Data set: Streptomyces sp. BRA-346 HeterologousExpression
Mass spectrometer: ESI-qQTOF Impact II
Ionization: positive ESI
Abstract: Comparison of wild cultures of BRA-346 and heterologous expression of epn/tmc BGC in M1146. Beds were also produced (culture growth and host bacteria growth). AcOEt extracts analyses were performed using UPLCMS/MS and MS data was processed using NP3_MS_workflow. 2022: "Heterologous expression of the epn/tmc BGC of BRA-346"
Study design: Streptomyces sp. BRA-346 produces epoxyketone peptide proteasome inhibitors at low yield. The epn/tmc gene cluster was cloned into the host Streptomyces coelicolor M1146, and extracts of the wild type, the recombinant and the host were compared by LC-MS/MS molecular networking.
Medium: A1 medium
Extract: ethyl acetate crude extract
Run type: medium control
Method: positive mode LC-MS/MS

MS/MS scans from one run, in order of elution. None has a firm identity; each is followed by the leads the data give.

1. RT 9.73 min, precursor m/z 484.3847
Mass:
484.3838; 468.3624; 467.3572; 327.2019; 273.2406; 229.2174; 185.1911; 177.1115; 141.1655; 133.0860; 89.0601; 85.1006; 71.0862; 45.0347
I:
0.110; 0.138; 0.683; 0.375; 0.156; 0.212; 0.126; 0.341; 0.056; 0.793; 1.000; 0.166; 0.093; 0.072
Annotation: Tentatively CCCCCCCCCCOCCOCCOCCOCCOCCOCCOCCO or a related isomer (C24H50O8, [M+NH4]+). Likely class: Organooxygen compounds. (p = 0.65).
Peaks:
484.3838: C24H54NO8+ precursor
327.2019: C14H31O8+
229.2174: C14H29O2+
185.1911: C12H25O+
133.0860: C6H13O3+
89.0601: C4H9O2+
85.1006: C6H13+
71.0862: C5H11+
Candidates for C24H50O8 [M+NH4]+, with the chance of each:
CCCCCCCCCCOCCOCCOCCOCCOCCOCCOCCO: 0.65
not listed: 0.35

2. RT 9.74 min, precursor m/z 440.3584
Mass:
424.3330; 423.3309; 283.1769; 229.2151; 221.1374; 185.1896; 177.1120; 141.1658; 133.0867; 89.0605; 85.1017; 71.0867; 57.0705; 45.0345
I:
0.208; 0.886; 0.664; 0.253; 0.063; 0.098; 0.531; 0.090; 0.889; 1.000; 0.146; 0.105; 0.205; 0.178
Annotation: Tentative composition C22H50NO7+. The call may need more than this one scan. (p = 0.74).
Peaks:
283.1769: C12H27O7+
177.1120: C8H17O4+
133.0867: C6H13O3+
89.0605: C4H9O2+
85.1017: C6H13+
71.0867: C5H11+
57.0705: C4H9+
45.0345: C2H5O+
Candidates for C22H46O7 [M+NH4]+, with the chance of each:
CCCCCCCCCCOCCOCCOCCOCCOCCOCCO: 0.30
CC(C)CCCCCCCOCCOCCOCCOCCOCCOCCO: 0.03
not listed: 0.67

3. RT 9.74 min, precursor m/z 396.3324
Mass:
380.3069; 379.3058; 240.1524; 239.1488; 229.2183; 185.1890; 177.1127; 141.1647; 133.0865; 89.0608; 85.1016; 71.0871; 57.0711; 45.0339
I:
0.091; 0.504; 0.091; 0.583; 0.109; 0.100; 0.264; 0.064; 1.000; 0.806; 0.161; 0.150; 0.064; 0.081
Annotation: Tentatively 2-[2-[2-[2-(2-decoxyethoxy)ethoxy]ethoxy]ethoxy]ethanol, CCCCCCCCCCOCCOCCOCCOCCOCCO or a related isomer (C20H42O6, [M+NH4]+). Likely class: Organooxygen compounds. (p = 0.51).
Peaks:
379.3058: C20H43O6+ (NH3 lost)
177.1127: C8H17O4+
141.1647: C10H21+
133.0865: C6H13O3+
89.0608: C4H9O2+
85.1016: C6H13+
57.0711: C4H9+
45.0339: C2H5O+
Candidates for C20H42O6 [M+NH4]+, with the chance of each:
2-[2-[2-[2-(2-decoxyethoxy)ethoxy]ethoxy]ethoxy]ethanol, CCCCCCCCCCOCCOCCOCCOCCOCCO: 0.51
CCCCC(C)CCCCOCCOCCOCCOCCOCCO: 0.06
CCCCCCC(C)CCOCCOCCOCCOCCOCCO: 0.05
CC(C)CCCCCCCOCCOCCOCCOCCOCCO: 0.04
CCCCCC(C)CCCOCCOCCOCCOCCOCCO: 0.04
not listed: 0.30

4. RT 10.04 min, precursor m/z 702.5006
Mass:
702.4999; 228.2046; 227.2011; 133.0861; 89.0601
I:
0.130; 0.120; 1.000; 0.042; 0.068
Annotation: Likely CCCCCCCCCCCC(=O)OCCOCCOCCOCCOCCOCCOCCOCCOCCOCCOCCO or a close isomer (C34H68O13, [M+NH4]+). Likely class: Fatty Acyls. (p = 0.75).
Peaks:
702.4999: C34H72NO13+ precursor
227.2011: C14H27O2+
133.0861: C6H13O3+
89.0601: C4H9O2+
Candidates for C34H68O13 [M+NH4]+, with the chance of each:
CCCCCCCCCCCC(=O)OCCOCCOCCOCCOCCOCCOCCOCCOCCOCCOCCO: 0.75
not listed: 0.25

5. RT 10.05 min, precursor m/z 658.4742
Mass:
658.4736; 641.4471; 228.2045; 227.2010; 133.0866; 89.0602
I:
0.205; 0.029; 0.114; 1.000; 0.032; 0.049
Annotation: Likely CCCCCCCCCCCC(=O)OCCOCCOCCOCCOCCOCCOCCOCCOCCOCCO or a close isomer (C32H64O12, [M+NH4]+). Likely class: Fatty Acyls. (p = 0.75).
Peaks:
658.4736: C32H68NO12+ precursor
227.2010: C14H27O2+
89.0602: C4H9O2+
Candidates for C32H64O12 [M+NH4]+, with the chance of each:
CCCCCCCCCCCC(=O)OCCOCCOCCOCCOCCOCCOCCOCCOCCOCCO: 0.75
not listed: 0.25

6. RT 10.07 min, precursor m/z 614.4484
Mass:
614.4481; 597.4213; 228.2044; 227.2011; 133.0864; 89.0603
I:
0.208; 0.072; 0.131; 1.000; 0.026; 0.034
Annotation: Likely CCCCCCCCCCCC(=O)OCCOCCOCCOCCOCCOCCOCCOCCOCCO or a close isomer (C30H60O11, [M+NH4]+). Likely class: Fatty Acyls. (p = 0.72).
Peaks:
614.4481: C30H64NO11+ precursor
597.4213: C30H61O11+ (NH3 lost)
227.2011: C14H27O2+
Candidates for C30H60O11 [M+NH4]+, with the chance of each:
CCCCCCCCCCCC(=O)OCCOCCOCCOCCOCCOCCOCCOCCOCCO: 0.72
not listed: 0.28

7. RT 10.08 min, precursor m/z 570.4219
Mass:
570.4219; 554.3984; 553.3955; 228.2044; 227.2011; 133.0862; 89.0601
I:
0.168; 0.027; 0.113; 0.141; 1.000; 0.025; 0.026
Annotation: Likely CCCCCCCCCCCC(=O)OCCOCCOCCOCCOCCOCCOCCOCCO or a close isomer (C28H56O10, [M+NH4]+). Likely class: Fatty Acyls. (p = 0.76).
Peaks:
570.4219: C28H60NO10+ precursor
553.3955: C28H57O10+ (NH3 lost)
227.2011: C14H27O2+
Candidates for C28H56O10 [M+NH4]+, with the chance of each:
CCCCCCCCCCCC(=O)OCCOCCOCCOCCOCCOCCOCCOCCO: 0.76
not listed: 0.24

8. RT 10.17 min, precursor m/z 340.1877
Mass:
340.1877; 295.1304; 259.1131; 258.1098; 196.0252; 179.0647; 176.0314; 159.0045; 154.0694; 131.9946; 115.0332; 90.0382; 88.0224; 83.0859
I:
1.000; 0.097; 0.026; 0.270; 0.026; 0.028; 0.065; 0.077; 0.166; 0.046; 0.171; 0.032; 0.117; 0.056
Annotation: Ion C17H30N3S2+, likely [M+H]+ of C17H29N3S2; structure open. (p = 0.76).
Peaks:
340.1877: C17H30N3S2+ precursor
295.1304: C15H23N2S2+ (C2H7N lost)
258.1098: C11H20N3S2+ (C6H10 lost)
196.0252: C9H10NS2+
179.0647: C9H11N2S+
176.0314: C5H10N3S2+
159.0045: C5H7N2S2+
154.0694: C8H12NS+
131.9946: C4H6NS2+
115.0332: C4H7N2S+
90.0382: C3H8NS+
88.0224: C3H6NS+
83.0859: C6H11+

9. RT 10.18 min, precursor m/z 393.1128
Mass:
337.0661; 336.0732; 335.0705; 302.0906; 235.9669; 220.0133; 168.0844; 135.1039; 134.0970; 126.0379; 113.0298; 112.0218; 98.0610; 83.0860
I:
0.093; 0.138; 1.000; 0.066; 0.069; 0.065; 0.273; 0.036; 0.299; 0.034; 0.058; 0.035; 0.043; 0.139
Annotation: Small ions: 134.0970 C9H12N+, 83.0860 C6H11+. Candidate ion formulas, none certain: C18H21N2O6S+ 0.17.

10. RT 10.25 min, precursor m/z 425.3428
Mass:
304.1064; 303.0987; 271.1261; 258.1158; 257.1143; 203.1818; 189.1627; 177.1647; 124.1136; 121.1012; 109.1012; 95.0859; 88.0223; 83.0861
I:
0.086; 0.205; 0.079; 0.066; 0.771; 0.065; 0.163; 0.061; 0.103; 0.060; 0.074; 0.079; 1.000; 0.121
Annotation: Small ions: 121.1012 C9H13+, 109.1012 C8H13+, 95.0859 C7H11+, 83.0861 C6H11+.

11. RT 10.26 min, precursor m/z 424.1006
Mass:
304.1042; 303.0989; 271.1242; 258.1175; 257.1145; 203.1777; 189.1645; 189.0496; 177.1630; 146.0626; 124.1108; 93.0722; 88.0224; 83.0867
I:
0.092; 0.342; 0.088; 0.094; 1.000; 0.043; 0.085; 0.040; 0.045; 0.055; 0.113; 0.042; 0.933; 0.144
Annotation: Candidate ion formulas, none certain: C18H22N3O5S2+ 0.12.

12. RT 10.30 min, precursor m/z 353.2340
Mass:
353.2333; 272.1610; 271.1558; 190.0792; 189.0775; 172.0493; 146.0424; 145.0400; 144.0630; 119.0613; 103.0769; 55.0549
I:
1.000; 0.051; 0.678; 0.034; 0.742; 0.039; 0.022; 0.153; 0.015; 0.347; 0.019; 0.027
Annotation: Candidate ion formulas, none certain: C21H29N4O+ 0.77. If right, neutral C21H28N4O, [M+H]+. If C21H29N4O+: fragment formulas: 271.1558 C15H19N4O+, 189.0775 C9H9N4O+, 145.0400 C8H5N2O+, 119.0613 C7H7N2+.

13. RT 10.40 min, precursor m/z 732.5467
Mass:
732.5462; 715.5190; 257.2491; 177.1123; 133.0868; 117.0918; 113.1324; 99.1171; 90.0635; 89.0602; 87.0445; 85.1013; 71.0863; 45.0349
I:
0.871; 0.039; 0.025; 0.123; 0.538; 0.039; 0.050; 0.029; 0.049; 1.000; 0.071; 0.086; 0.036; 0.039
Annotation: Tentatively CCCCCCCCCCCCOCCOCCOCCOCCOCCOCCOCCOCCOCCOCCOCCOCCO or a related isomer (C36H74O13, [M+NH4]+). Likely class: Organooxygen compounds. (p = 0.54).
Peaks:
732.5462: C36H78NO13+ precursor
177.1123: C8H17O4+
133.0868: C6H13O3+
113.1324: C8H17+
89.0602: C4H9O2+
87.0445: C4H7O2+
85.1013: C6H13+
Candidates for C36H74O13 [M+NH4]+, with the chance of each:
CCCCCCCCCCCCOCCOCCOCCOCCOCCOCCOCCOCCOCCOCCOCCOCCO: 0.54
not listed: 0.46

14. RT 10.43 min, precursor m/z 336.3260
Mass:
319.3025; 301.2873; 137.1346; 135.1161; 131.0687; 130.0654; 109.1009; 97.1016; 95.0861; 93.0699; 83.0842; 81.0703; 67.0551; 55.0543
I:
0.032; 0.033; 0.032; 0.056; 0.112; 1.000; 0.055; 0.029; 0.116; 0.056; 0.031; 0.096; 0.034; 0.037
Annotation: Tentative composition C22H42NO+.

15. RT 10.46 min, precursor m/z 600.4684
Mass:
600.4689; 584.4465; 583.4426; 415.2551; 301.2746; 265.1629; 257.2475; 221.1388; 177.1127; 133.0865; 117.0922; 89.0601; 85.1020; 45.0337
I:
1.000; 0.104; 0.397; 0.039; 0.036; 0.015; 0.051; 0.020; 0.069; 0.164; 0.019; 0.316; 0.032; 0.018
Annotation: Tentatively Polidocanol, CCCCCCCCCCCCOCCOCCOCCOCCOCCOCCOCCOCCOCCO or a related isomer (C30H62O10, [M+NH4]+). Likely class: Organooxygen compounds. (p = 0.55).
Peaks:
600.4689: C30H66NO10+ precursor
583.4426: C30H63O10+ (NH3 lost)
415.2551: C18H39O10+
301.2746: C18H37O3+
257.2475: C16H33O2+
221.1388: C10H21O5+
177.1127: C8H17O4+
133.0865: C6H13O3+
117.0922: C6H13O2+
89.0601: C4H9O2+
85.1020: C6H13+
45.0337: C2H5O+
Candidates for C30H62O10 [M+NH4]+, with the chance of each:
Polidocanol, CCCCCCCCCCCCOCCOCCOCCOCCOCCOCCOCCOCCOCCO: 0.55
not listed: 0.45

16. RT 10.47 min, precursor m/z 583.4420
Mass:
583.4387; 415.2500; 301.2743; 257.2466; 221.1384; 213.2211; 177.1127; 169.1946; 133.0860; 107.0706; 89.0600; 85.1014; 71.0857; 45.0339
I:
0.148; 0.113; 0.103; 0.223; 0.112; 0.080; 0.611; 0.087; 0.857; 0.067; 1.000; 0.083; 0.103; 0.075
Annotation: Tentatively Polidocanol, CCCCCCCCCCCCOCCOCCOCCOCCOCCOCCOCCOCCOCCO or a related isomer (C30H62O10, [M+H]+). Likely class: Organooxygen compounds. (p = 0.57).
Peaks:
583.4387: C30H63O10+ precursor
301.2743: C18H37O3+
221.1384: C10H21O5+
177.1127: C8H17O4+
133.0860: C6H13O3+
107.0706: C4H11O3+
89.0600: C4H9O2+
85.1014: C6H13+
71.0857: C5H11+
45.0339: C2H5O+
Candidates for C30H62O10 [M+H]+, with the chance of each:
Polidocanol, CCCCCCCCCCCCOCCOCCOCCOCCOCCOCCOCCOCCOCCO: 0.57
not listed: 0.43

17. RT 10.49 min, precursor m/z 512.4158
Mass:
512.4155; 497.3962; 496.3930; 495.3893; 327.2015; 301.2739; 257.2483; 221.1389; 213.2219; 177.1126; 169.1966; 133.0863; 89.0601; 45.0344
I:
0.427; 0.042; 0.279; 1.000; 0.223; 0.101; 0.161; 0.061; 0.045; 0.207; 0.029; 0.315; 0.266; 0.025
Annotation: Tentatively Dodecylheptaglycol, CCCCCCCCCCCCOCCOCCOCCOCCOCCOCCOCCO or a related isomer (C26H54O8, [M+NH4]+). (p = 0.69).
Peaks:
512.4155: C26H58NO8+ precursor
495.3893: C26H55O8+ (NH3 lost)
327.2015: C14H31O8+
257.2483: C16H33O2+
221.1389: C10H21O5+
213.2219: C14H29O+
177.1126: C8H17O4+
133.0863: C6H13O3+
89.0601: C4H9O2+
Candidates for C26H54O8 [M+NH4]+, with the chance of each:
Dodecylheptaglycol, CCCCCCCCCCCCOCCOCCOCCOCCOCCOCCOCCO: 0.69
not listed: 0.31

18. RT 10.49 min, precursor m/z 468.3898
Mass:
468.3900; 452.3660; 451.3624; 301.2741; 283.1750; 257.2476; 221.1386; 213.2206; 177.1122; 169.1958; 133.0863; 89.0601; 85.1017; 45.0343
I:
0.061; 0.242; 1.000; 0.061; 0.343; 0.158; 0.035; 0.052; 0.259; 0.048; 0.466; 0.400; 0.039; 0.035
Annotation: The ion is C24H54NO7+.

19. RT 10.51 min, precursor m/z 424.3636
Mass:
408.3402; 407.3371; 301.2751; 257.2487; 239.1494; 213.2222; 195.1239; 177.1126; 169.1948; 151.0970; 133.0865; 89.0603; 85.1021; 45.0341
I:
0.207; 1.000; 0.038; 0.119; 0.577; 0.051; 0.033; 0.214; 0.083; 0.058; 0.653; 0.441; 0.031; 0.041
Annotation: Likely Laureth-5, CCCCCCCCCCCCOCCOCCOCCOCCOCCO or a close isomer (C22H46O6, [M+NH4]+). Likely class: Organooxygen compounds. (p = 0.80).
Peaks:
407.3371: C22H47O6+ (NH3 lost)
239.1494: C10H23O6+
213.2222: C14H29O+
151.0970: C6H15O4+
45.0341: C2H5O+
Candidates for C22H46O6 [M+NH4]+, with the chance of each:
Laureth-5, CCCCCCCCCCCCOCCOCCOCCOCCOCCO: 0.80
CCCCCCCCC(C)CCOCCOCCOCCOCCOCCO: 0.03
not listed: 0.17

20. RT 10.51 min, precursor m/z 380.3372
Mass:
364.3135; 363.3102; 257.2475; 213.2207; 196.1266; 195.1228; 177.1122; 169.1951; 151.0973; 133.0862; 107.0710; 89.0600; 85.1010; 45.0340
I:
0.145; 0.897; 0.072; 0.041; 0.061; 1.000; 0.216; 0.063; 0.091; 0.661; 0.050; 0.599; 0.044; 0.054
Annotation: Likely 3,6,9,12-Tetraoxatetracosan-1-ol, CCCCCCCCCCCCOCCOCCOCCOCCO or a close isomer (C20H42O5, [M+NH4]+). Likely class: Organooxygen compounds. (p = 0.81).
Peaks:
195.1228: C8H19O5+
169.1951: C12H25+
151.0973: C6H15O4+
107.0710: C4H11O3+
85.1010: C6H13+
45.0340: C2H5O+
Candidates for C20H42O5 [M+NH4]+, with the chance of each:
3,6,9,12-Tetraoxatetracosan-1-ol, CCCCCCCCCCCCOCCOCCOCCOCCO: 0.81
2-[2-[2-[2-(3-methylundecoxy)ethoxy]ethoxy]ethoxy]ethanol, CCCCCCCCC(C)CCOCCOCCOCCOCCO: 0.06
not listed: 0.13

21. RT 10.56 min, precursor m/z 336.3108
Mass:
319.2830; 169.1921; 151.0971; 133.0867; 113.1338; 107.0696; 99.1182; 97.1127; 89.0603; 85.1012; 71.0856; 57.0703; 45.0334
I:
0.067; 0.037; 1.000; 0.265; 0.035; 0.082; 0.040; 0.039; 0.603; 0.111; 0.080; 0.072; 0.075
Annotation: Likely Triethylene Glycol Monododecyl Ether, CCCCCCCCCCCCOCCOCCOCCO or a close isomer (C18H38O4, [M+NH4]+). Likely class: Organooxygen compounds. (p = 0.71).
Peaks:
151.0971: C6H15O4+
99.1182: C7H15+
85.1012: C6H13+
71.0856: C5H11+
57.0703: C4H9+
45.0334: C2H5O+
Candidates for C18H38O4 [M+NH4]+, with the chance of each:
Triethylene Glycol Monododecyl Ether, CCCCCCCCCCCCOCCOCCOCCO: 0.71
2-[2-[2-(10-methylundecoxy)ethoxy]ethoxy]ethanol, CC(C)CCCCCCCCCOCCOCCOCCO: 0.06
2-[2-[2-(3-methylundecoxy)ethoxy]ethoxy]ethanol, CCCCCCCCC(C)CCOCCOCCOCCO: 0.05
2-[2-[2-(9-methylundecoxy)ethoxy]ethoxy]ethanol, CCC(C)CCCCCCCCOCCOCCOCCO: 0.04
2-[2-[2-(5-methylundecoxy)ethoxy]ethoxy]ethanol, CCCCCCC(C)CCCCOCCOCCOCCO: 0.03
not listed: 0.11

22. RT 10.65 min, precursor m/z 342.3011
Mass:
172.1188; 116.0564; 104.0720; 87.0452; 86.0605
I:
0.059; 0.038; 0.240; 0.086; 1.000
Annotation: Tentatively GABA-C16:0, CCCCCCCCCCCCCCCC(=O)NCCCC(=O)O or a related isomer (C20H39NO3, [M+H]+). Likely class: Fatty Acyls. (p = 0.69).
Peaks:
104.0720: C4H10NO2+
87.0452: C4H7O2+
86.0605: C4H8NO+
Candidates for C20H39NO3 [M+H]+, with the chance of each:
GABA-C16:0, CCCCCCCCCCCCCCCC(=O)NCCCC(=O)O: 0.69
not listed: 0.31

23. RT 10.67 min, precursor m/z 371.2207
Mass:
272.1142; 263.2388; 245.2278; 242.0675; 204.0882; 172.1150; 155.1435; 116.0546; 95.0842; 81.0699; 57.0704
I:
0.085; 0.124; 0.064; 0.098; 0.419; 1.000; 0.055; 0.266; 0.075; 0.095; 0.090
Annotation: Small ions: 155.1435 C10H19O+, 81.0699 C6H9+, 57.0704 C4H9+.

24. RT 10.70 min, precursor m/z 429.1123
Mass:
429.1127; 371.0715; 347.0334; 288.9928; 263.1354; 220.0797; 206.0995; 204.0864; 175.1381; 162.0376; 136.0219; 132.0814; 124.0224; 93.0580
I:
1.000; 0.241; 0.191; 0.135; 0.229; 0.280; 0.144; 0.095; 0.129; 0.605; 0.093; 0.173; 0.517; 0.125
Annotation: Small ions: 132.0814 C9H10N+. Candidate ion formulas, none certain: C21H21N2O6S+ 0.26.

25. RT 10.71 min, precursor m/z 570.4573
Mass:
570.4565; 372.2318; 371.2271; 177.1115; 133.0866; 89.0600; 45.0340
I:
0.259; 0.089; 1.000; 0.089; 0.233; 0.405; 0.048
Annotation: The ion is C29H64NO9+. A better scan would help confirm this.

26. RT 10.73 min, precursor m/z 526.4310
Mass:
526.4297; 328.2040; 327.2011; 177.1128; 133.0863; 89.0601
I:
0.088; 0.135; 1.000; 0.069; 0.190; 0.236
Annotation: Ion C27H60NO8+, likely [M+NH4]+ of C27H56O8; structure open.

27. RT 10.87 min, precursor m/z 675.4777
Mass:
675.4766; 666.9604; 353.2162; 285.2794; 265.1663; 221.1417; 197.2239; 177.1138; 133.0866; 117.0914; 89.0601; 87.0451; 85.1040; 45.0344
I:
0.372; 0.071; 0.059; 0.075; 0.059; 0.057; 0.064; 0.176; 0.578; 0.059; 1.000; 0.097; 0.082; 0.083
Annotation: Small ions: 133.0866 C6H13O3+, 117.0914 C6H13O2+, 89.0601 C4H9O2+, 87.0451 C4H7O2+. Commonly read as 133.0866 (polyethylene glycol unit), 89.0601 (polyethylene glycol unit), though other structures fit.

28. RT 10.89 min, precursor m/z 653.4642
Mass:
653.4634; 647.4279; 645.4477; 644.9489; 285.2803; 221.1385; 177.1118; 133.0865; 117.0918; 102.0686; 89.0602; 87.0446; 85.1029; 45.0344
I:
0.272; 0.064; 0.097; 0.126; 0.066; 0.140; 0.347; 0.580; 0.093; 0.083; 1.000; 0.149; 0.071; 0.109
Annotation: Small ions: 133.0865 C6H13O3+, 117.0918 C6H13O2+, 89.0602 C4H9O2+, 87.0446 C4H7O2+, 45.0344 C2H5O+. Commonly read as 133.0865 (polyethylene glycol unit), 89.0602 (polyethylene glycol unit), though other structures fit.

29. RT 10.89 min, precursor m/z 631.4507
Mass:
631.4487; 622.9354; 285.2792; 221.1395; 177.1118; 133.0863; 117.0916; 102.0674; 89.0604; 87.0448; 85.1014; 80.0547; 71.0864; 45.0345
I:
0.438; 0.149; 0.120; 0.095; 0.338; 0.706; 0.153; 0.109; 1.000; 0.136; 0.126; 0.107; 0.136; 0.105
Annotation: Small ions: 133.0863 C6H13O3+, 117.0916 C6H13O2+, 89.0604 C4H9O2+, 87.0448 C4H7O2+, 85.1014 C6H13+, 71.0864 C5H11+. Commonly read as 133.0863 (polyethylene glycol unit), 89.0604 (polyethylene glycol unit), though other structures fit.
